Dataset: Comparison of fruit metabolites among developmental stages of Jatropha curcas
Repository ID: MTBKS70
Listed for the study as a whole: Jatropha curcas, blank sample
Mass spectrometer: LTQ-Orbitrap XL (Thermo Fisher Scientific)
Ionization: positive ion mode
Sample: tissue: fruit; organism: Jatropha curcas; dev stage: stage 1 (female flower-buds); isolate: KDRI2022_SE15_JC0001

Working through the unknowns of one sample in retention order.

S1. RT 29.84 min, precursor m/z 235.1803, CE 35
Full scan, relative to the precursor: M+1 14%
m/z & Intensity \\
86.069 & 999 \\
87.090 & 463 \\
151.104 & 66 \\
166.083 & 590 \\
Best ion formula, uncertain: C14H23N2O+. Much of the strong signal is not assigned to this ion.

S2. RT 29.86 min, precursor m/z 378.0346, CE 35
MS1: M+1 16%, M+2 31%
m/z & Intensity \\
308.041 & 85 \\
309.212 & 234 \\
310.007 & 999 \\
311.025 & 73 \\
Likely inorganic or metal-containing ion. This scan alone may not settle the call.

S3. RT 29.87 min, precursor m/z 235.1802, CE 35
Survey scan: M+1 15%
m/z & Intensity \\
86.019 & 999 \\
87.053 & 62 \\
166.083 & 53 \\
Best ion formula, uncertain: C14H23N2O+. This scan alone may not settle the call. Much of the strong signal is not assigned to this ion.

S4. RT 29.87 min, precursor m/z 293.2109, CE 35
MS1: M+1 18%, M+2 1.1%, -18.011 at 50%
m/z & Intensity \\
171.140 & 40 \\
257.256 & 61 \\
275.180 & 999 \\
Best ion formula, uncertain: C18H29O3+. This scan alone may not settle the call. Much of the strong signal is not assigned to this ion.

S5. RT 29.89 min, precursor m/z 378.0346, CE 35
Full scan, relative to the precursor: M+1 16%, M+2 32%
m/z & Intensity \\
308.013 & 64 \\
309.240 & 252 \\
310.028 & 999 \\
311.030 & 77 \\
Likely inorganic or metal-containing ion. This scan alone may not settle the call.

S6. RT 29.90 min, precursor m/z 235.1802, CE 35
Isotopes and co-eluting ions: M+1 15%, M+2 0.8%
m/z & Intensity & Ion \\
86.060 & 999 & C4H8NO+ \\
87.048 & 57 &  \\
166.068 & 72 &  \\
Best ion formula, uncertain: C14H23N2O+. This scan alone may not settle the call.

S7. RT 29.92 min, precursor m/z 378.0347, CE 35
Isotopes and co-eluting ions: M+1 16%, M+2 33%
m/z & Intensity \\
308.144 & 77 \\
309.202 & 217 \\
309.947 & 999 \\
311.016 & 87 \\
Likely inorganic or metal-containing ion. This scan alone may not settle the call.

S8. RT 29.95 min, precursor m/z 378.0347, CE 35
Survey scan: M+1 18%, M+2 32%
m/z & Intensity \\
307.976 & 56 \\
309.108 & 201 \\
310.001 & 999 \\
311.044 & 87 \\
Likely inorganic or metal-containing ion. This scan alone may not settle the call.

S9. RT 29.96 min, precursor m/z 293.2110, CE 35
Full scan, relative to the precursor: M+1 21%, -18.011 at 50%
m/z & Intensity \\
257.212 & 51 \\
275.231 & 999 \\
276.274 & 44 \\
Composition C18H29O3+; not identified further. This scan alone may not settle the call. Much of the strong signal is not assigned to this ion.

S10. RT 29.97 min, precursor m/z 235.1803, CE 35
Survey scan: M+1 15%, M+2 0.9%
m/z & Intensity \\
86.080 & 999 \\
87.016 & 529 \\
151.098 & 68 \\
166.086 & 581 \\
Best ion formula, uncertain: C14H23N2O+. This scan alone may not settle the call. Much of the strong signal is not assigned to this ion.

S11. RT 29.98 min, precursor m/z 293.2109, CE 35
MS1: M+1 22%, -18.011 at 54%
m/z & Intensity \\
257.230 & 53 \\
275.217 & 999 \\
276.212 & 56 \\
Composition C18H29O3+; not identified further. This scan alone may not settle the call. Much of the strong signal is not assigned to this ion.

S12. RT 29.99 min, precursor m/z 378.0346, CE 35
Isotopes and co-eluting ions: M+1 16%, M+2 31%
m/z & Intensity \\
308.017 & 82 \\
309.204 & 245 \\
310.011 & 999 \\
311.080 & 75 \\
Likely inorganic or metal-containing ion. This scan alone may not settle the call.

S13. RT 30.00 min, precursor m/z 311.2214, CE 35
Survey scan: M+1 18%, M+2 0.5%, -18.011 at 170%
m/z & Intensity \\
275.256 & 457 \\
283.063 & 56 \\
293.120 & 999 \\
Best ion formula, uncertain: C18H31O4+. This ion alone may not settle the call. Much of the strong signal is not assigned to this ion.

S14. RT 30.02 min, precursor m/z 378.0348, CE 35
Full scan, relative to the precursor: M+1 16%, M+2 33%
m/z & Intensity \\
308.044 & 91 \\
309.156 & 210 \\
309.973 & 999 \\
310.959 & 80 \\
Likely inorganic or metal-containing ion.

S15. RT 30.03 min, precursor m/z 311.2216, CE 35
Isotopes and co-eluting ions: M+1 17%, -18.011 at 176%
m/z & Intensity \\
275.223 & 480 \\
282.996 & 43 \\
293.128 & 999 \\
Best ion formula, uncertain: C18H31O4+. This ion alone may not settle the call. Much of the strong signal is not assigned to this ion.
